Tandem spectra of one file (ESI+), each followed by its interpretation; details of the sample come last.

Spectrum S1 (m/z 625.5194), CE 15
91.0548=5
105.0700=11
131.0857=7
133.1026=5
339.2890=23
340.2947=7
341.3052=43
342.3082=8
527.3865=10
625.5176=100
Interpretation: Candidate ion formulas, none certain: C41H69O4+ (83% of fragment height). Top candidate: [M+H]+ of C41H68O4. Assuming C41H69O4+: assigned ions: 341.3052 C21H41O3+, 339.2890 C21H39O3+, 131.0857 C10H11+, 105.0700 C8H9+, 91.0548 C7H7+. Elutes at 14.0 min.

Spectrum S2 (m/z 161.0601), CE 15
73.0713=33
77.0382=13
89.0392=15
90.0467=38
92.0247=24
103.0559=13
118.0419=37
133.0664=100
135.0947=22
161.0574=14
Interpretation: Assigned ions: 89.0392 C7H5+, 77.0382 C6H5+. The ion is C10H9O2+. Elutes at 14.0 min.

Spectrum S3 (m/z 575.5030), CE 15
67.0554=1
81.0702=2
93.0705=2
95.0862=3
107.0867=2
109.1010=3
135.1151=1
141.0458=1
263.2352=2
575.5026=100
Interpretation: Best ion formula, uncertain: C37H67O4+. A better scan would help confirm this. Elutes at 14.0 min.

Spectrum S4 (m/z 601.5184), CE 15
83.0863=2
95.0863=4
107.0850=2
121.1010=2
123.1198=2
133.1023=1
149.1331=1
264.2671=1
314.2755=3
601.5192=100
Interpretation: Best ion formula, uncertain: C39H69O4+. Elutes at 14.0 min.

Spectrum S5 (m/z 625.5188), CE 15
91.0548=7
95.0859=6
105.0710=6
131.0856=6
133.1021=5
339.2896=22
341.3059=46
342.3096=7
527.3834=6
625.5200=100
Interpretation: Candidate ion formulas, none certain: C41H69O4+ (92% of fragment height). Elutes at 14.0 min.

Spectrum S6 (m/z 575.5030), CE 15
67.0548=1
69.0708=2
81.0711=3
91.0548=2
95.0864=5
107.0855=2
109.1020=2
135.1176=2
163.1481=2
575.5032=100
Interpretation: Peaks explained: 95.0864 C7H11+, 81.0711 C6H9+. C37H67O4+; most likely C37H68O5 as [M+H-H2O]+. No structure assigned. Elutes at 14.1 min.

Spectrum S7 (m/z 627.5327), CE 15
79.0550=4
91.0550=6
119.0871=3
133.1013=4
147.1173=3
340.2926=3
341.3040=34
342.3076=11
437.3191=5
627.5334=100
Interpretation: Assigned ions: 341.3040 C21H41O3+, 133.1013 C10H13+, 91.0550 C7H7+, 79.0550 C6H7+. Best ion formula, uncertain: C41H71O4+. Elutes at 14.1 min.

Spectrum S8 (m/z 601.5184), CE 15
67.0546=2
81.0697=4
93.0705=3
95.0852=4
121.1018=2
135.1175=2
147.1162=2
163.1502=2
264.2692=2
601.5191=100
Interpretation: Best ion formula, uncertain: C39H69O4+. Elutes at 14.1 min.

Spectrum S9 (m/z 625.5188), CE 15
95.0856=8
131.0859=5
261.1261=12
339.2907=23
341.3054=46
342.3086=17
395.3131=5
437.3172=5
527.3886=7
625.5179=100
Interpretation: Candidate ion formulas, none certain: C41H69O4+ (91% of fragment height). Top candidate: [M+H]+ of C41H68O4. Assuming C41H69O4+: fragment formulas: 395.3131 C24H43O4+, 341.3054 C21H41O3+, 339.2907 C21H39O3+, 261.1261 C19H17O+, 131.0859 C10H11+, 95.0856 C7H11+. Elutes at 14.1 min.

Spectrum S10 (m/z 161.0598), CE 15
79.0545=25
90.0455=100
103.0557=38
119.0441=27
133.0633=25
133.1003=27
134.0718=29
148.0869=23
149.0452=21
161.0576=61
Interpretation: Main product ions: 133.0633 C9H9O+, 103.0557 C8H7+. Best ion formula, uncertain: C10H9O2+. Elutes at 14.1 min.
Candidates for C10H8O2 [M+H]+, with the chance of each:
6-methyl-3H-cyclohepta[c]furan-1-one, CC1=C=CC2=C(C=C1)C(=O)OC2, p=8%
Cc1cccc2cc(C=O)oc12, p=3%
1-(2-benzofuran-5-yl)ethanone, CC(=O)c1ccc2cocc2c1, p=3%
other, p=86%

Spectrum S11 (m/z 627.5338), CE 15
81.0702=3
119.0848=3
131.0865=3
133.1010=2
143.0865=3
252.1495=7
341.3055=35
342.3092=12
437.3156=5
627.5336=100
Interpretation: Best ion formula, uncertain: C41H71O4+. Elutes at 14.1 min.

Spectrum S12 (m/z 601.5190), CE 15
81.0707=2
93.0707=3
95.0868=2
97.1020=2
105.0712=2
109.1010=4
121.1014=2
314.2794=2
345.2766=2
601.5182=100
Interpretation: Best ion formula, uncertain: C39H69O4+. Elutes at 14.1 min.

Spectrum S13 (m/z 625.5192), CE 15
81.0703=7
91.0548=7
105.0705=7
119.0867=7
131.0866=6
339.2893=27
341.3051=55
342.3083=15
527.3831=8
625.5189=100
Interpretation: Best ion formula, uncertain: C41H69O4+. This spectrum alone may not be enough to confirm it. Elutes at 14.1 min.

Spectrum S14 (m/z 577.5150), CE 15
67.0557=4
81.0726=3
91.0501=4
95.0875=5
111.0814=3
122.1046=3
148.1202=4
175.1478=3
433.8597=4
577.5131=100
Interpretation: Best ion formula, uncertain: C37H69O4+. A better scan would help confirm this. Elutes at 14.1 min.

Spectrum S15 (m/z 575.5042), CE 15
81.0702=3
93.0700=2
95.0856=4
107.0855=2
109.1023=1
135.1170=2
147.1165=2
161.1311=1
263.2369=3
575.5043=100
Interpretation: Best ion formula, uncertain: C37H67O4+. A better scan would help confirm this. Elutes at 14.1 min.

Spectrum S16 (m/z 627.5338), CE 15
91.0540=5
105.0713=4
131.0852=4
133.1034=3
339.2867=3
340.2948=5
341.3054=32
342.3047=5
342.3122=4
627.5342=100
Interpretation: Peaks explained: 341.3054 C21H41O3+, 91.0540 C7H7+. Best ion formula, uncertain: C41H71O4+. Elutes at 14.1 min.

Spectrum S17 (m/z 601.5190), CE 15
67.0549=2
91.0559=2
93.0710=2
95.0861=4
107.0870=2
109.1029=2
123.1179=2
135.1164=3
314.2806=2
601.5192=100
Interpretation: Assigned ions: 135.1164 C10H15+, 123.1179 C9H15+, 95.0861 C7H11+, 93.0710 C7H9+, 67.0549 C5H7+. Best ion formula, uncertain: C39H69O4+. Elutes at 14.1 min.

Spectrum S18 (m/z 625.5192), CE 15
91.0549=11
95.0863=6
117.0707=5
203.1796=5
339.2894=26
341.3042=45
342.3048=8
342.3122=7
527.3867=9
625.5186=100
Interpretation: Candidate ion formulas, none certain: C41H69O4+ (89% of fragment height). Top candidate: [M+H]+ of C41H68O4. Assuming C41H69O4+: fragment formulas: 341.3042 C21H41O3+, 339.2894 C21H39O3+, 91.0549 C7H7+. Elutes at 14.1 min.

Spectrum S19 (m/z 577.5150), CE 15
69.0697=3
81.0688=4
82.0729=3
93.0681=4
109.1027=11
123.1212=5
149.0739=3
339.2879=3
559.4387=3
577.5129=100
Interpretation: The ion is C37H69O4+. A better scan would help confirm this. Elutes at 14.1 min.

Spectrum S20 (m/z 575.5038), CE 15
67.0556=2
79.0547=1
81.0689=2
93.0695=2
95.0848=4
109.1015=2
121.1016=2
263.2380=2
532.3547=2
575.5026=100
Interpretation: Best ion formula, uncertain: C37H67O4+. A better scan would help confirm this. Elutes at 14.1 min.

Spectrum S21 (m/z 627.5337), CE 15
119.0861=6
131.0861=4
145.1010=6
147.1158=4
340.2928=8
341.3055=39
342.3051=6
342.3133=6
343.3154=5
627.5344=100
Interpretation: Best ion formula, uncertain: C41H71O4+. Elutes at 14.1 min.

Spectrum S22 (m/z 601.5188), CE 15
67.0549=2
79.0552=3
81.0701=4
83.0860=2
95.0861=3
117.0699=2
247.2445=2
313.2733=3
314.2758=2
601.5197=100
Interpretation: Best ion formula, uncertain: C39H69O4+. Elutes at 14.1 min.

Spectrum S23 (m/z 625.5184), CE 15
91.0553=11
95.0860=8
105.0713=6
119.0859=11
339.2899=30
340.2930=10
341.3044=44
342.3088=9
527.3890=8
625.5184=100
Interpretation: Candidate ion formulas, none certain: C41H69O4+ (91% of fragment height). Elutes at 14.1 min.

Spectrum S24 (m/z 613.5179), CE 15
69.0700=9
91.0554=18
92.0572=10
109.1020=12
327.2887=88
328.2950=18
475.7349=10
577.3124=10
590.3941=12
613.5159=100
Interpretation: No annotation. Elutes at 14.1 min.

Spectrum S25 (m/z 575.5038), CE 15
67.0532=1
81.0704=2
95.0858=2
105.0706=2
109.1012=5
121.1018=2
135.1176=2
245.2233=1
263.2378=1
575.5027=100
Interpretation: Best ion formula, uncertain: C37H67O4+. A better scan would help confirm this. Elutes at 14.1 min.

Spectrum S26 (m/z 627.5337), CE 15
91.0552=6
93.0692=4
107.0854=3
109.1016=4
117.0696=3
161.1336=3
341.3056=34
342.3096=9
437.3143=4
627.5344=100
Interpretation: Best ion formula, uncertain: C41H71O4+. Elutes at 14.1 min.

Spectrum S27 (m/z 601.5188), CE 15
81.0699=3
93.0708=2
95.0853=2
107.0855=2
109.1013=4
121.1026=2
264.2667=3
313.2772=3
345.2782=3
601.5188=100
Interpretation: Best ion formula, uncertain: C39H69O4+. Elutes at 14.1 min.

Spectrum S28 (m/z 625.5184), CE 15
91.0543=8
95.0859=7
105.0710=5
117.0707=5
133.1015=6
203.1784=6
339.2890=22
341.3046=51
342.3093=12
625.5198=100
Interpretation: Best ion formula, uncertain: C41H69O4+. This spectrum alone may not be enough to confirm it. Elutes at 14.1 min.

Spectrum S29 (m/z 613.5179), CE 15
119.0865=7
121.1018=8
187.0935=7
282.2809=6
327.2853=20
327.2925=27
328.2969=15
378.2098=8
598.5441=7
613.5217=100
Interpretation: Best ion formula, uncertain: C40H69O4+. A better scan would help confirm this. Elutes at 14.1 min.

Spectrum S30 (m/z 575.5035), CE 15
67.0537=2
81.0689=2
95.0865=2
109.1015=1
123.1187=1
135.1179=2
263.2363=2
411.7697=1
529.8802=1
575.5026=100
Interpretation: Best ion formula, uncertain: C37H67O4+. A better scan would help confirm this. Elutes at 14.1 min.

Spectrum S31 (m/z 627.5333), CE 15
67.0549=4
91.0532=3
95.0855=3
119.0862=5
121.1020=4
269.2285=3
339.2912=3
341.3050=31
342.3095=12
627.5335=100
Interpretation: Assigned ions: 341.3050 C21H41O3+, 119.0862 C9H11+. Best ion formula, uncertain: C41H71O4+. Elutes at 14.1 min.

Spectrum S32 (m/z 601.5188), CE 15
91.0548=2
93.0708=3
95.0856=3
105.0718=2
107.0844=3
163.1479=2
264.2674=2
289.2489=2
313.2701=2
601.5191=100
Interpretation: Best ion formula, uncertain: C39H69O4+. Elutes at 14.1 min.

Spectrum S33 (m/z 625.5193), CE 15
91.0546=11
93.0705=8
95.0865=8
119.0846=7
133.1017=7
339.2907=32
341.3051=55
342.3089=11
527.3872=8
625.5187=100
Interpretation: Unknown. Elutes at 14.1 min.

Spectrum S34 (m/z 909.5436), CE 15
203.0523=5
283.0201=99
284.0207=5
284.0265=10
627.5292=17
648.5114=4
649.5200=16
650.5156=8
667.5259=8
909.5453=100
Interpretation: C47H83NaO13P+; most likely C47H83O13P as [M+Na]+. No structure assigned. Elutes at 14.2 min.

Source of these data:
Instrument: Waters SYNAPT G2-S
